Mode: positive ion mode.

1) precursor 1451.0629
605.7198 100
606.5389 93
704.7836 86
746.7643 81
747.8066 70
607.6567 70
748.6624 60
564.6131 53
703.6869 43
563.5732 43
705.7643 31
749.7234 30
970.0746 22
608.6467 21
Tentative composition C79H154NO17P2+. A better scan would help confirm this. Some main peaks are unassigned, so the spectrum may be mixed. Retention 59.0 min.

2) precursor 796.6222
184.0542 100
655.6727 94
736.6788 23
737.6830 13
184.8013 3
Tentative composition C46H87NO7P+. A better scan would help confirm this. Some main peaks are unassigned, so the spectrum may be mixed. Retention 59.0 min.

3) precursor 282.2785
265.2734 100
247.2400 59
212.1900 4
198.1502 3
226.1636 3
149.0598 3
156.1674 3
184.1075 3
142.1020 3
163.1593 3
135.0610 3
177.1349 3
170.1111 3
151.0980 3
Tentative composition C18H36NO+. Some main peaks are unassigned, so the spectrum may be mixed. Retention 59.0 min.

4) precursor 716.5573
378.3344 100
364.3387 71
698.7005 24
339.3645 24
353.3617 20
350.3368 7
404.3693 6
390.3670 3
Tentative composition C40H79NO7P+. A better scan would help confirm this. Retention 59.1 min.

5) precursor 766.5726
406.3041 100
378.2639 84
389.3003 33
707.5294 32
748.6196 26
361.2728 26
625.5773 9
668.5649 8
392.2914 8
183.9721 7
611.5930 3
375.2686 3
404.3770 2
Tentative composition C44H81NO7P+. Retention 59.1 min.

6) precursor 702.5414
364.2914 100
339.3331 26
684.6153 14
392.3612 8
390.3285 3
Ion formula C39H77NO7P+; adduct and structure open. A better scan would help confirm this. Retention 59.1 min.

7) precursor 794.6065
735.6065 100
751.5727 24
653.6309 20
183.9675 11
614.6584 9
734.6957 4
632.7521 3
Tentatively the lipid PC 38:3 (C46H86NO8P, [M+H-H2O]+). A better scan would help confirm this. (p = 0.66). Retention 59.2 min.
Fragment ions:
  735.6065 C45H84O5P+ (CHNO2 lost)
  614.6584 C43H84N+

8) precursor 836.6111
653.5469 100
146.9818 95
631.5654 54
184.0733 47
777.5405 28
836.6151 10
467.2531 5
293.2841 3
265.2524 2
Likely formula C46H88NO8P ([M+Na]+, ion C46H88NNaO8P+). Class: Glycerophospholipids. A better scan would help confirm this. (p = 0.81). Retention 59.2 min.
Fragment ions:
  836.6151 precursor
  777.5405 C43H79NaO8P+ (C3H9N lost)
  467.2531 C23H41NaO6P+
  146.9818 C2H5NaO4P+

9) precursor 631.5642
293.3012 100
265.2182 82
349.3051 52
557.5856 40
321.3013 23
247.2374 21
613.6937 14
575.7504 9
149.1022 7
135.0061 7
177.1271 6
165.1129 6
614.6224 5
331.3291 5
Tentative composition C41H75O4+. A better scan would help confirm this. Retention 59.3 min.

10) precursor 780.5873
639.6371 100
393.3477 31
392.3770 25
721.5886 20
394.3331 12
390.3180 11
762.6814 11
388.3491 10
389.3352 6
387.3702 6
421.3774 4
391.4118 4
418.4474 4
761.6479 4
Ion formula C45H83NO7P+; adduct and structure open. A better scan would help confirm this. Retention 59.4 min.

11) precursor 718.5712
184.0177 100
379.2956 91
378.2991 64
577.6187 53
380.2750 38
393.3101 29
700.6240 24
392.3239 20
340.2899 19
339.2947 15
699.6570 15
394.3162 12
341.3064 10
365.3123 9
Tentative composition C40H81NO7P+. A better scan would help confirm this. Retention 59.4 min.

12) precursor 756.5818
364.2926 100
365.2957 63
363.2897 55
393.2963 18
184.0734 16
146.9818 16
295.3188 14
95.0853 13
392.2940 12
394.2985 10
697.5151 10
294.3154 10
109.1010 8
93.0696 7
Low-mass fragments fit 109.1010 C8H13+, 95.0853 C7H11+, 93.0696 C7H9+. Retention 59.5 min.

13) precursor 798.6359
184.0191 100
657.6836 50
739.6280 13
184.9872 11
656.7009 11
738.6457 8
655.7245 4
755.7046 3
Tentative composition C46H89NO7P+. Some main peaks are unassigned, so the spectrum may be mixed. Retention 59.5 min.

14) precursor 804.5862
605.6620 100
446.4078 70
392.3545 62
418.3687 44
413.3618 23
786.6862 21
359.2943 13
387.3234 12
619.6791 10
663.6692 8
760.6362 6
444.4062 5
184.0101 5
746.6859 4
Tentative composition C47H83NO7P+. A better scan would help confirm this. Retention 59.6 min.

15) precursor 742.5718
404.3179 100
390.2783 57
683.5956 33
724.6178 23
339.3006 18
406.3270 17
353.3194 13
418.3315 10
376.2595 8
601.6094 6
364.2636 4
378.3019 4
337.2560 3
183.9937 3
Tentative composition C42H81NO7P+. A better scan would help confirm this. Retention 59.6 min.

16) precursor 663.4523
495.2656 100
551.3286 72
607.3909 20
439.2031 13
[M+H]+ of C42H63O4P; probably Tris(2,4-di-tert-butylphenyl)phosphate, CC(C)(C)c1ccc(OP(=O)(Oc2ccc(C(C)(C)C)cc2C(C)(C)C)Oc2ccc(C(C)(C)C)cc2C(C)(C)C)c(C(C)(C)C)c1 or a near isomer. Class: Organic phosphoric acids and derivatives. (p = 0.75). Retention 59.7 min.
Fragment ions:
  607.3909 C38H56O4P+ (C4H8 lost)
  551.3286 C34H48O4P+
  495.2656 C30H40O4P+
  439.2031 C26H32O4P+
Chance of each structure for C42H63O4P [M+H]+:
  Tris(2,4-di-tert-butylphenyl)phosphate, CC(C)(C)c1ccc(OP(=O)(Oc2ccc(C(C)(C)C)cc2C(C)(C)C)Oc2ccc(C(C)(C)C)cc2C(C)(C)C)c(C(C)(C)C)c1, p=0.40
  tris(3,5-ditert-butylphenyl) phosphate, CC(C)(C)c1cc(OP(=O)(Oc2cc(C(C)(C)C)cc(C(C)(C)C)c2)Oc2cc(C(C)(C)C)cc(C(C)(C)C)c2)cc(C(C)(C)C)c1, p=0.04
  other, p=0.56

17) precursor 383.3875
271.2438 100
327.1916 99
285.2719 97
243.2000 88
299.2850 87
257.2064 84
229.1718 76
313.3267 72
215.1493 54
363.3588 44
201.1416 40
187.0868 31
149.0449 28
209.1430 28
Tentative composition C25H51O2+. A better scan would help confirm this. Some main peaks are unassigned, so the spectrum may be mixed. Retention 59.7 min.

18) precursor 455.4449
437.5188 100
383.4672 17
Tentative composition C29H59O3+. A better scan would help confirm this. Some main peaks are unassigned, so the spectrum may be mixed. Retention 59.8 min.

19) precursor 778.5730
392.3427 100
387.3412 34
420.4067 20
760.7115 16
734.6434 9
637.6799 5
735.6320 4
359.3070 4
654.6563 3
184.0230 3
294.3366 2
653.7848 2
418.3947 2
Ion formula C45H81NO7P+; adduct and structure open. Class: Glycerophospholipids. A better scan would help confirm this. (p = 0.98). Retention 59.8 min.

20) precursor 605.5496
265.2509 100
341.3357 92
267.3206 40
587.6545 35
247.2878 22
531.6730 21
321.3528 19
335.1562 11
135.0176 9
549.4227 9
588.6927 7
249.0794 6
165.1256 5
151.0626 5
Tentative composition C39H73O4+. A better scan would help confirm this. Retention 59.9 min.

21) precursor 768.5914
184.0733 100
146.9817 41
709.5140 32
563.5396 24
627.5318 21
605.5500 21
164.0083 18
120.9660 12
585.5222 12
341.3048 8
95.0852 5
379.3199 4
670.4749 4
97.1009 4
Tentatively the lipid PC 36:2 (C44H84NO8P, [M+H-H2O]+). A better scan would help confirm this. (p = 0.60). Retention 60.0 min.
Fragment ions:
  709.5140 C41H74O7P+ (C3H9N lost)
  627.5318 C41H71O4+
  605.5500 C39H73O4+
  585.5222 C39H69O3+
  563.5396 C37H71O3+
  379.3199 C24H43O3+
  341.3048 C21H41O3+
  184.0733 C5H15NO4P+
  97.1009 C7H13+
  95.0852 C7H11+

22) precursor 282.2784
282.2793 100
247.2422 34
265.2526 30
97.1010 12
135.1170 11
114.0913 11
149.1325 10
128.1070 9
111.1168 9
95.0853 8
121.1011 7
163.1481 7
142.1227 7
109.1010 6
Tentatively the lipid FA 18:1 amide (C18H35NO, [M+H]+). (p = 0.61). Retention 60.0 min.
Fragment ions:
  282.2793 precursor
  265.2526 C18H33O+ (NH3 lost)
  247.2422 C18H31+ (H2O + NH3 lost)
  149.1325 C11H17+
  142.1227 C8H16NO+
  135.1170 C10H15+
  128.1070 C7H14NO+
  121.1011 C9H13+
  114.0913 C6H12NO+
  111.1168 C8H15+
  109.1010 C8H13+
  97.1010 C7H13+
  95.0853 C7H11+

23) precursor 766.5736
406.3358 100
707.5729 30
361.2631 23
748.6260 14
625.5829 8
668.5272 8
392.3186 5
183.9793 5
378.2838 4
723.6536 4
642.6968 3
Ion formula C44H81NO7P+; adduct and structure open. Class: Glycerophospholipids. A better scan would help confirm this. (p = 0.98). Retention 60.2 min.
Fragment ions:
  707.5729 C43H80O5P+ (CHNO2 lost)

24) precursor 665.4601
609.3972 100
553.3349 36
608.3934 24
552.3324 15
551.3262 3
Precursor loses C4H8 to 609.3972. Candidate ion formulas, none certain: C38H65O9+ 0.49. Retention 60.2 min.

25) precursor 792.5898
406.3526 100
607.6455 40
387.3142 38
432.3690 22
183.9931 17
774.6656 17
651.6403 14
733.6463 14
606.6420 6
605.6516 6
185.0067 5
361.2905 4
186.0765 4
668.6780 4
Tentative composition C46H83NO7P+. A better scan would help confirm this. Retention 60.2 min.

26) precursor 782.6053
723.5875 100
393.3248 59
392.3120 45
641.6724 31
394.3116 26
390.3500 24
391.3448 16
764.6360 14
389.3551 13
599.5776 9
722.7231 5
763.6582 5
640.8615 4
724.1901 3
Tentative composition C45H85NO7P+. Retention 60.2 min.

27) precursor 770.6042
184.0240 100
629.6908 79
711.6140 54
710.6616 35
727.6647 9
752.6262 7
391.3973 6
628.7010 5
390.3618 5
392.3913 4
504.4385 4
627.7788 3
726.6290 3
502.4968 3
Tentative composition C44H85NO7P+. Retention 60.3 min.

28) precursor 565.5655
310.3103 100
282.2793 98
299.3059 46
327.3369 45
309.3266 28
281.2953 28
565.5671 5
[M+H]+ of C36H72N2O2; probably N-[2-(hexadecanoylamino)ethyl]octadecanamide, CCCCCCCCCCCCCCCCCC(=O)NCCNC(=O)CCCCCCCCCCCCCCC or a near isomer. Class: Fatty Acyls. (p = 0.73). Retention 60.3 min.
Fragment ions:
  565.5671 precursor
  327.3369 C20H43N2O+
  310.3103 C20H40NO+
  309.3266 C20H41N2+
  299.3059 C18H39N2O+
  282.2793 C18H36NO+
  281.2953 C18H37N2+
Chance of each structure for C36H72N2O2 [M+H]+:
  N-[2-(hexadecanoylamino)ethyl]octadecanamide, CCCCCCCCCCCCCCCCCC(=O)NCCNC(=O)CCCCCCCCCCCCCCC, p=0.73
  other, p=0.27

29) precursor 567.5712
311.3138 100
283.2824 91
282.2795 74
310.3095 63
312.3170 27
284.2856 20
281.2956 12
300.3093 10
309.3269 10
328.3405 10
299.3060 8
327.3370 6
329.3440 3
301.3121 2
Ion formula C36H73N2O2+; adduct and structure open. What was isolated is the M+2 isotope of that ion. Retention 60.3 min.

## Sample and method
Organism or sample type: Homo sapiens
Instrument: LTQ Orbitrap Velos
Method: lipidomics, positive mode
Time: 7 hours
Material: Calu-3 2B4 cells
Treatment: icMERS-CoV infection
Dataset: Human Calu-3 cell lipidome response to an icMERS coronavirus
